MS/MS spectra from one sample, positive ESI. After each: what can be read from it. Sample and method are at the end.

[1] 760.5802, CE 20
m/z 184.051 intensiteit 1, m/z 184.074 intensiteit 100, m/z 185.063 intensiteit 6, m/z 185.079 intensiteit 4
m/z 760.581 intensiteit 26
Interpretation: Likely the lipid PC 34:1 (C42H82NO8P, [M+H]+). Confidence 0.80. tR 280 s.
Peak formulas, by exact mass: 760.581 precursor | 184.074 C5H15NO4P+

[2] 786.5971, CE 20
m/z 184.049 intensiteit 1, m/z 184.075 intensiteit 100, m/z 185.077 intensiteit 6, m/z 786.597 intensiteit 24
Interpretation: Tentative composition C44H85NO8P+. Confidence 0.82. tR 280 s.
Peak formulas, by exact mass: 786.597 precursor | 184.075 C12H10NO+

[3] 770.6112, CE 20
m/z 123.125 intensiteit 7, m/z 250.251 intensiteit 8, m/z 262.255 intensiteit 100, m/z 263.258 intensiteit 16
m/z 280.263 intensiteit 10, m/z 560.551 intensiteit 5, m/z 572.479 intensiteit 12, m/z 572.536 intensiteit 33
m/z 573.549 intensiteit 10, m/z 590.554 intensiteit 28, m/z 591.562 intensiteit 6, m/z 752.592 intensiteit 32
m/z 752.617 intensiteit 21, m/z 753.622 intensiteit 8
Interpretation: The ion is C44H84NO9+. A better scan would help confirm this. tR 281 s.

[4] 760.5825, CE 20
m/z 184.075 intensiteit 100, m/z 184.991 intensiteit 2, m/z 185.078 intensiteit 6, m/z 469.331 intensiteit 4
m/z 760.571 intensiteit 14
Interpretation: The ion is C42H83NO8P+. A better scan would help confirm this. tR 281 s.

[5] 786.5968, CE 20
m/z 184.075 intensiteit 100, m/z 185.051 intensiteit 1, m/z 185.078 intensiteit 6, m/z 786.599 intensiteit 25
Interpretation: Tentative composition C44H85NO8P+. Confidence 0.82. tR 282 s.
Peak formulas, by exact mass: 786.599 precursor | 184.075 C12H10NO+

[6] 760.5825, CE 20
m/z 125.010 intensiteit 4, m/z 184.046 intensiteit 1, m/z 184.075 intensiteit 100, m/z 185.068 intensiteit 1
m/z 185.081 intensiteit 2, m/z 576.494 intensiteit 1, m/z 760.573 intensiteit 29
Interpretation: Likely the lipid PC 34:1 (C42H82NO8P, [M+H]+). Confidence 0.84. tR 282 s.
Peak formulas, by exact mass: 184.075 C12H10NO+

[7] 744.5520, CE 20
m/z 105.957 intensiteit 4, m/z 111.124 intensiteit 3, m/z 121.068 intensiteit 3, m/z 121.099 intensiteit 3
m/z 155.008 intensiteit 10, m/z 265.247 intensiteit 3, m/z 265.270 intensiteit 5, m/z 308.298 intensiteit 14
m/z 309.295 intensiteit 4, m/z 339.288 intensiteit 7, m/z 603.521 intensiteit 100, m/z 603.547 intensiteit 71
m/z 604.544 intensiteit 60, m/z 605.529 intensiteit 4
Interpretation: Tentative composition C41H79NO8P+. Confidence 0.84. tR 282 s.
Peak formulas, by exact mass: 604.544 C35H75NO4P+ | 603.547 C36H76O4P+ | 339.288 C21H39O3+

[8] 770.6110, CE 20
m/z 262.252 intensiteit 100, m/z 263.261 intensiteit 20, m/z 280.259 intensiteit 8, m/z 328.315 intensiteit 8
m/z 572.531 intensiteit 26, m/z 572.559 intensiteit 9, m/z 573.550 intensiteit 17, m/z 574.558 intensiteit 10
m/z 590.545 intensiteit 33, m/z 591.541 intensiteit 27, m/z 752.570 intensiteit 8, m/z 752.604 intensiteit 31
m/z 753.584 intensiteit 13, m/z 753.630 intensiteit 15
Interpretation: Tentatively the lipid HexCer 38:2;O3 (C44H83NO9, [M+H]+). Confidence 0.50. tR 283 s.
Peak formulas, by exact mass: 753.584 C44H81O9+ (NH3 lost) | 752.604 C44H82NO8+ (H2O lost) | 590.545 C42H70O+• | 574.558 C38H72NO2+ | 573.550 C38H71NO2+• | 572.559 C35H74NO4+ | 572.531 C42H68+• | 262.252 C18H32N+

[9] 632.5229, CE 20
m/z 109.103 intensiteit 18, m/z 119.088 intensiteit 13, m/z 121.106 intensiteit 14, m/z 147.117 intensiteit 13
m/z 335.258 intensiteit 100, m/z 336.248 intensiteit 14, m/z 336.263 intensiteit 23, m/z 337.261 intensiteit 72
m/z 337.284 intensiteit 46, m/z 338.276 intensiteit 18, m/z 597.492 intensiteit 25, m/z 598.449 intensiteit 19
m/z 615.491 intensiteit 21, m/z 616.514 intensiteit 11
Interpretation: The ion is C39H70NO5+. A better scan would help confirm this. tR 283 s.

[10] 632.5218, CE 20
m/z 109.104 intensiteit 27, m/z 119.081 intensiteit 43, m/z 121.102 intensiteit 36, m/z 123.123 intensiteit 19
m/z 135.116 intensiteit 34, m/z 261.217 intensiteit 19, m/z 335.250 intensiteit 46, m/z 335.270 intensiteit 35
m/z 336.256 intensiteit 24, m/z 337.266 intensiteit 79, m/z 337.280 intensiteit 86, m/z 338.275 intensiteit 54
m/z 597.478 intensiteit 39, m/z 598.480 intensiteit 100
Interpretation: Tentative composition C39H70NO5+. A better scan would help confirm this. Some main peaks are unassigned, so the spectrum may be mixed. tR 284 s.

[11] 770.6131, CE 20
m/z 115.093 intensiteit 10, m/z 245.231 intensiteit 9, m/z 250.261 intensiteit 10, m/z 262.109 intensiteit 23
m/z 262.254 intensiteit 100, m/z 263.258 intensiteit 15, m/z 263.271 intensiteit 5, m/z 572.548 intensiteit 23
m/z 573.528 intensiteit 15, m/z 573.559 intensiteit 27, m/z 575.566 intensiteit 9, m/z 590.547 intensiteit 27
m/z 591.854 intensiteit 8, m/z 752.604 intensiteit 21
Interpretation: C44H84NO9+; most likely C44H83NO9 as [M+H]+. No structure assigned. Confidence 0.80. tR 284 s.
Peak formulas, by exact mass: 752.604 C44H82NO8+ (H2O lost) | 573.559 C39H73O2+ | 573.528 C41H67N+• | 262.254 C18H32N+ | 262.109 C14H16NO4+

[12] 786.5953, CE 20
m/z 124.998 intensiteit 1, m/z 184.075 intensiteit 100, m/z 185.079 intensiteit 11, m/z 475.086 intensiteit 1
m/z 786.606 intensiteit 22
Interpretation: The ion is C44H85NO8P+. A better scan would help confirm this. Confidence 0.96. tR 284 s.
Peak formulas, by exact mass: 786.606 precursor | 184.075 C12H10NO+

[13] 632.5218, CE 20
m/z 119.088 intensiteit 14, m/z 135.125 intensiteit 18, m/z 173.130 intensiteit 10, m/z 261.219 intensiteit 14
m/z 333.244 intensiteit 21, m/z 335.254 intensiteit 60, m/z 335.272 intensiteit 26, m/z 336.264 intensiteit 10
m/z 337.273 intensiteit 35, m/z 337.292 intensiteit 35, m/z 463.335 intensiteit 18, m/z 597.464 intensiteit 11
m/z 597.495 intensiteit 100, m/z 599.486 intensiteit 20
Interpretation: Tentative composition C39H70NO5+. Some main peaks are unassigned, so the spectrum may be mixed. tR 284 s.

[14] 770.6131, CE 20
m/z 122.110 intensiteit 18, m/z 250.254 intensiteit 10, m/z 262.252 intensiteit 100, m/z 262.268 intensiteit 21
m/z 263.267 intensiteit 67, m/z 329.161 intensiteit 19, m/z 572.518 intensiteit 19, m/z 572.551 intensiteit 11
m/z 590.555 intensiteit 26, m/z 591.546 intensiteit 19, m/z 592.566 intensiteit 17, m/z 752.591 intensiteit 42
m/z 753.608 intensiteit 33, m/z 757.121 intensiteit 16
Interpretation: C44H84NO9+; most likely C44H83NO9 as [M+H]+. No structure assigned. Confidence 0.76. tR 284 s.
Peak formulas, by exact mass: 753.608 C44H83NO8+• | 592.566 C38H74NO3+ | 572.551 C39H72O2+• | 572.518 C38H68O3+• | 329.161 C16H25O7+ | 262.252 C18H32N+ | 250.254 C17H32N+

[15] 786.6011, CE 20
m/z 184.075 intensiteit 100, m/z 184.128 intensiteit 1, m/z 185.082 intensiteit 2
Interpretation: The ion is C44H85NO8P+. A better scan would help confirm this. tR 285 s.

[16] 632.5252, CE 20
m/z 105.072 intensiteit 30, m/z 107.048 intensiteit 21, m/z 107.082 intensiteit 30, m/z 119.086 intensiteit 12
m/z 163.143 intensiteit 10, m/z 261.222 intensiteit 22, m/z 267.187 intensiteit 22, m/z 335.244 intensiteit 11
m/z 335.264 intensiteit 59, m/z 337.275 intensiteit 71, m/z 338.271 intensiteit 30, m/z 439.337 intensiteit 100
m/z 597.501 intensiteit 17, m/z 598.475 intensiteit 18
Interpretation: The ion is C39H70NO5+. A better scan would help confirm this. tR 285 s.

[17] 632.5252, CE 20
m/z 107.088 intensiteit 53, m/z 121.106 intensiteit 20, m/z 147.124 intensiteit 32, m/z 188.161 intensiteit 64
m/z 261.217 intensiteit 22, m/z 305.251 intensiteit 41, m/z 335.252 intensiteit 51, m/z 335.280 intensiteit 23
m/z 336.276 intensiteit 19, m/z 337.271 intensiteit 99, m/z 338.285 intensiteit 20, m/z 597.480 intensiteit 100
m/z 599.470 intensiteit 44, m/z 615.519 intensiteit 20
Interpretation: The ion is C39H70NO5+. A better scan would help confirm this. Some main peaks are unassigned, so the spectrum may be mixed. tR 285 s.

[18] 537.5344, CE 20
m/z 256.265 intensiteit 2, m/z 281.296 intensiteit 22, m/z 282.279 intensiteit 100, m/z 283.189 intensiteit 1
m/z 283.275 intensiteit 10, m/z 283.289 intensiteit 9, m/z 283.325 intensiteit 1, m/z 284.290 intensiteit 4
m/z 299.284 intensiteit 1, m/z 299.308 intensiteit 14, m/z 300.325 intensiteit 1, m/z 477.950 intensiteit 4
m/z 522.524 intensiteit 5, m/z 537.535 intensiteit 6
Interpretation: [M+H]+ of C34H68N2O2; a weak lead is N-[2-(hexadecanoylamino)ethyl]hexadecanamide, CCCCCCCCCCCCCCCC(=O)NCCNC(=O)CCCCCCCCCCCCCCC or something close to it. Class: Fatty Acyls. Confidence 0.67. tR 288 s.
Peak formulas, by exact mass: 537.535 precursor | 283.275 C17H35N2O+ | 282.279 C18H36NO+ | 281.296 C18H37N2+
Chance of each structure for C34H68N2O2 [M+H]+: 0.67 N-[2-(hexadecanoylamino)ethyl]hexadecanamide, CCCCCCCCCCCCCCCC(=O)NCCNC(=O)CCCCCCCCCCCCCCC | 0.33 none of these

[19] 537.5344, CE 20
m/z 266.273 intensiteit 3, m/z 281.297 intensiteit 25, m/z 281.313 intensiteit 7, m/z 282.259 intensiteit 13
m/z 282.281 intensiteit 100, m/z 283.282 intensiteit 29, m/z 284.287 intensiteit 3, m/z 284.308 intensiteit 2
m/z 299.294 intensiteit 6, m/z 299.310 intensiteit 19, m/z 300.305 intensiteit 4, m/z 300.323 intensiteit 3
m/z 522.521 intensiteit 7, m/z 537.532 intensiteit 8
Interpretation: The ion is C34H69N2O2+. A better scan would help confirm this. tR 288 s.

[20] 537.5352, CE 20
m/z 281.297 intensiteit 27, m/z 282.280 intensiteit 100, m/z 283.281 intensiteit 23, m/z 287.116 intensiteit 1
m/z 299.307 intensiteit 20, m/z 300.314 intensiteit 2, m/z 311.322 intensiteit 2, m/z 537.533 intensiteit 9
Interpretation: [M+H]+ of C34H68N2O2; a weak lead is N-[2-(hexadecanoylamino)ethyl]hexadecanamide, CCCCCCCCCCCCCCCC(=O)NCCNC(=O)CCCCCCCCCCCCCCC or something close to it. Confidence 0.68. tR 289 s.
Peak formulas, by exact mass: 537.533 precursor | 299.307 C18H39N2O+ | 282.280 C18H36NO+
Chance of each structure for C34H68N2O2 [M+H]+: 0.68 N-[2-(hexadecanoylamino)ethyl]hexadecanamide, CCCCCCCCCCCCCCCC(=O)NCCNC(=O)CCCCCCCCCCCCCCC | 0.32 none of these

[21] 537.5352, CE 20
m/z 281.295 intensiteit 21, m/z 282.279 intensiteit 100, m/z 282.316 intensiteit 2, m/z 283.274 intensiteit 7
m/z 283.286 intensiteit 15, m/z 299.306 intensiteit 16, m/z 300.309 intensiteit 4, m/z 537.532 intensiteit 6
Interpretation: [M+H]+ of C34H68N2O2; a weak lead is N-[2-(hexadecanoylamino)ethyl]hexadecanamide, CCCCCCCCCCCCCCCC(=O)NCCNC(=O)CCCCCCCCCCCCCCC or something close to it. Confidence 0.68. tR 289 s.
Peak formulas, by exact mass: 537.532 precursor | 299.306 C18H39N2O+ | 283.274 C17H35N2O+ | 282.279 C18H36NO+ | 281.295 C18H37N2+
Chance of each structure for C34H68N2O2 [M+H]+: 0.68 N-[2-(hexadecanoylamino)ethyl]hexadecanamide, CCCCCCCCCCCCCCCC(=O)NCCNC(=O)CCCCCCCCCCCCCCC | 0.32 none of these

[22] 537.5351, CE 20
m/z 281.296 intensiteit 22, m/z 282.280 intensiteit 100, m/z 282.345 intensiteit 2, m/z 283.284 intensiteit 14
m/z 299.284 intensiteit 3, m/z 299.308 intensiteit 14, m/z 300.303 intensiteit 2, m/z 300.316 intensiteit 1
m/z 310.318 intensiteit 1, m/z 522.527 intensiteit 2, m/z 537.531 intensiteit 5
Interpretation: [M+H]+ of C34H68N2O2; a weak lead is N-[2-(hexadecanoylamino)ethyl]hexadecanamide, CCCCCCCCCCCCCCCC(=O)NCCNC(=O)CCCCCCCCCCCCCCC or something close to it. Class: Fatty Acyls. Confidence 0.68. tR 289 s.
Peak formulas, by exact mass: 537.531 precursor | 282.280 C18H36NO+ | 281.296 C18H37N2+
Chance of each structure for C34H68N2O2 [M+H]+: 0.68 N-[2-(hexadecanoylamino)ethyl]hexadecanamide, CCCCCCCCCCCCCCCC(=O)NCCNC(=O)CCCCCCCCCCCCCCC | 0.32 none of these

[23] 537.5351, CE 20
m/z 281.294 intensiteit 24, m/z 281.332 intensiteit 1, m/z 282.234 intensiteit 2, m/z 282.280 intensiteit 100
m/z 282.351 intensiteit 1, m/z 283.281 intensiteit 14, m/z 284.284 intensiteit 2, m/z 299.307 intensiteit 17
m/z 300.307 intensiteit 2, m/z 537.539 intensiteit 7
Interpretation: [M+H]+ of C34H68N2O2; a weak lead is N-[2-(hexadecanoylamino)ethyl]hexadecanamide, CCCCCCCCCCCCCCCC(=O)NCCNC(=O)CCCCCCCCCCCCCCC or something close to it. Confidence 0.68. tR 290 s.
Peak formulas, by exact mass: 537.539 precursor | 282.280 C18H36NO+ | 281.294 C18H37N2+
Chance of each structure for C34H68N2O2 [M+H]+: 0.68 N-[2-(hexadecanoylamino)ethyl]hexadecanamide, CCCCCCCCCCCCCCCC(=O)NCCNC(=O)CCCCCCCCCCCCCCC | 0.32 none of these

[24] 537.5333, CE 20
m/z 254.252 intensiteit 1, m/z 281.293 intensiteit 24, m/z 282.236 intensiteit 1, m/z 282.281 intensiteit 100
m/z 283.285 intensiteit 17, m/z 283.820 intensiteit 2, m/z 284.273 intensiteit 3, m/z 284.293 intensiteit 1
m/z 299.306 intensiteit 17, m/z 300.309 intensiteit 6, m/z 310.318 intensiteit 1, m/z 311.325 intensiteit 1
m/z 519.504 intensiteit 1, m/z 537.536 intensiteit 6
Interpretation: C34H69N2O2+; most likely C34H68N2O2 as [M+H]+. No structure assigned. A better scan would help confirm this. Confidence 0.92. tR 291 s.
Peak formulas, by exact mass: 537.536 precursor | 299.306 C18H39N2O+ | 282.281 C18H36NO+
Chance of each structure for C34H68N2O2 [M+H]+: 0.44 N-[2-(hexadecanoylamino)ethyl]hexadecanamide, CCCCCCCCCCCCCCCC(=O)NCCNC(=O)CCCCCCCCCCCCCCC | 0.03 2-hexyl-N-[2-(2-hexyldecanoylamino)ethyl]decanamide, CCCCCCCCC(CCCCCC)C(=O)NCCNC(=O)C(CCCCCC)CCCCCCCC | 0.53 none of these

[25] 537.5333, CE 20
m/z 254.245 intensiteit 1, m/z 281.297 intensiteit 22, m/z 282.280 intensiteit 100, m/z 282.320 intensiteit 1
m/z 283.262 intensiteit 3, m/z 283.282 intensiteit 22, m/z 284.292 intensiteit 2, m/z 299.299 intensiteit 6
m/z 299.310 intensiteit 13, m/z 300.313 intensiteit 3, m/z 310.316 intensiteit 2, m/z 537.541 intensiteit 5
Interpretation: [M+H]+ of C34H68N2O2; a weak lead is N-[2-(hexadecanoylamino)ethyl]hexadecanamide, CCCCCCCCCCCCCCCC(=O)NCCNC(=O)CCCCCCCCCCCCCCC or something close to it. A better scan would help confirm this. Confidence 0.53. tR 291 s.
Peak formulas, by exact mass: 537.541 precursor | 282.280 C18H36NO+
Chance of each structure for C34H68N2O2 [M+H]+: 0.53 N-[2-(hexadecanoylamino)ethyl]hexadecanamide, CCCCCCCCCCCCCCCC(=O)NCCNC(=O)CCCCCCCCCCCCCCC | 0.47 none of these

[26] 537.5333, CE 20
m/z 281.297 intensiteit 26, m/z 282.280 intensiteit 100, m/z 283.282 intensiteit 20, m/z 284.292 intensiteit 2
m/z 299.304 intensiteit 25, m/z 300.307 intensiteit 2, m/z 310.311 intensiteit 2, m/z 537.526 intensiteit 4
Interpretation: [M+H]+ of C34H68N2O2; a weak lead is N-[2-(hexadecanoylamino)ethyl]hexadecanamide, CCCCCCCCCCCCCCCC(=O)NCCNC(=O)CCCCCCCCCCCCCCC or something close to it. Confidence 0.68. tR 291 s.
Peak formulas, by exact mass: 299.304 C18H39N2O+ | 282.280 C18H36NO+
Chance of each structure for C34H68N2O2 [M+H]+: 0.68 N-[2-(hexadecanoylamino)ethyl]hexadecanamide, CCCCCCCCCCCCCCCC(=O)NCCNC(=O)CCCCCCCCCCCCCCC | 0.32 none of these

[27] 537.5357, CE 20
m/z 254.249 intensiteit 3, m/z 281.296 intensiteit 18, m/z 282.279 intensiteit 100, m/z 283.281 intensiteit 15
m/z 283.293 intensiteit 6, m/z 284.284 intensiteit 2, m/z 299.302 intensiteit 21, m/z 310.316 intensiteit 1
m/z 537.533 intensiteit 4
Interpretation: [M+H]+ of C34H68N2O2; a weak lead is N-[2-(hexadecanoylamino)ethyl]hexadecanamide, CCCCCCCCCCCCCCCC(=O)NCCNC(=O)CCCCCCCCCCCCCCC or something close to it. Confidence 0.68. tR 292 s.
Peak formulas, by exact mass: 537.533 precursor | 282.279 C18H36NO+ | 281.296 C18H37N2+
Chance of each structure for C34H68N2O2 [M+H]+: 0.68 N-[2-(hexadecanoylamino)ethyl]hexadecanamide, CCCCCCCCCCCCCCCC(=O)NCCNC(=O)CCCCCCCCCCCCCCC | 0.32 none of these

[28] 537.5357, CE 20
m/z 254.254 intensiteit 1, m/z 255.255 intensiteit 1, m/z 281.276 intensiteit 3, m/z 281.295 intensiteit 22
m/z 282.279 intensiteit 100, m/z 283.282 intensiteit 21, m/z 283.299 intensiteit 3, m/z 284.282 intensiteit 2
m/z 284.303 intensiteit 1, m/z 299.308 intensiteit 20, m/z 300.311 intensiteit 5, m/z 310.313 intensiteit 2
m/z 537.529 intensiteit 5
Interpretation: [M+H]+ of C34H68N2O2; a weak lead is N-[2-(hexadecanoylamino)ethyl]hexadecanamide, CCCCCCCCCCCCCCCC(=O)NCCNC(=O)CCCCCCCCCCCCCCC or something close to it. Confidence 0.68. tR 292 s.
Peak formulas, by exact mass: 282.279 C18H36NO+ | 281.295 C18H37N2+
Chance of each structure for C34H68N2O2 [M+H]+: 0.68 N-[2-(hexadecanoylamino)ethyl]hexadecanamide, CCCCCCCCCCCCCCCC(=O)NCCNC(=O)CCCCCCCCCCCCCCC | 0.32 none of these

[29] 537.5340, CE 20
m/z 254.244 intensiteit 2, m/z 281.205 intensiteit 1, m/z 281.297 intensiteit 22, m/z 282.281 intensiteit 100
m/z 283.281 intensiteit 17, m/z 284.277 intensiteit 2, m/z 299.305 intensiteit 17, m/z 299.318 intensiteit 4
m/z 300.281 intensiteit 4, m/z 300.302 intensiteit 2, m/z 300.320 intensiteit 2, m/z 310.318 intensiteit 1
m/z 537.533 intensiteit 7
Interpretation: [M+H]+ of C34H68N2O2; a weak lead is N-[2-(hexadecanoylamino)ethyl]hexadecanamide, CCCCCCCCCCCCCCCC(=O)NCCNC(=O)CCCCCCCCCCCCCCC or something close to it. Confidence 0.68. tR 292 s.
Peak formulas, by exact mass: 537.533 precursor | 299.305 C18H39N2O+ | 282.281 C18H36NO+ | 281.297 C18H37N2+
Chance of each structure for C34H68N2O2 [M+H]+: 0.68 N-[2-(hexadecanoylamino)ethyl]hexadecanamide, CCCCCCCCCCCCCCCC(=O)NCCNC(=O)CCCCCCCCCCCCCCC | 0.32 none of these

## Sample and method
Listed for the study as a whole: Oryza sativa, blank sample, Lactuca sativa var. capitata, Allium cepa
Mass spectrometer: Waters Xevo G2 Q-Tof
Sample metadata: strain: W1866; biomaterial provider: National BioResource Project; tissue: caryopsis; organism: Oryza rufipogon
Title: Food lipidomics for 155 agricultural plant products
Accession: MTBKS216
